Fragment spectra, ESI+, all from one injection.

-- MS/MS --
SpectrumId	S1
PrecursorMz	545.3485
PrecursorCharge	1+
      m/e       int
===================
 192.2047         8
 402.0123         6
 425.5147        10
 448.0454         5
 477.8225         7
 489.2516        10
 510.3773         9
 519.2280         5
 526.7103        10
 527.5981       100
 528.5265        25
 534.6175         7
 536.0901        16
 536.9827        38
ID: Best ion formula, uncertain: C31H50N2O4P+. This ion alone may not settle the call. Much of the strong signal is not assigned to this ion. RT 165 s.

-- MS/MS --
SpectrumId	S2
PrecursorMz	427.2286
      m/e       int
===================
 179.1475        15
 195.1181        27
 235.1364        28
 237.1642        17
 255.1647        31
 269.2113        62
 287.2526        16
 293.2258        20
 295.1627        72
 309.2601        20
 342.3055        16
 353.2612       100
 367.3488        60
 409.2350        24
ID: Composition C20H36NaO8+; not identified further. This scan alone may not settle the call. Much of the strong signal is not assigned to this ion. RT 313 s.

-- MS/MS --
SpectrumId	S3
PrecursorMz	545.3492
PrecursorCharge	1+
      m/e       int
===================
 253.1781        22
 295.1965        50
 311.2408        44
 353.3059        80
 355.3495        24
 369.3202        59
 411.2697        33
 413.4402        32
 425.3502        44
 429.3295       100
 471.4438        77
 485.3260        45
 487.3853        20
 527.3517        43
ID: Precursor loses C6H8O6 to 369.3202. RT 383 s.

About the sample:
Sample origin: Homo sapiens
Instrument: LTQ Orbitrap Velos
Preparation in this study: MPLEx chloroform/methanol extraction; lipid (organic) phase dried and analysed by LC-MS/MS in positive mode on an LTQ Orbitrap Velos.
Time: 18 hours
Method: lipidomics, positive mode
Material: Calu-3 2B4 cells
Treatment: mock infection
Project: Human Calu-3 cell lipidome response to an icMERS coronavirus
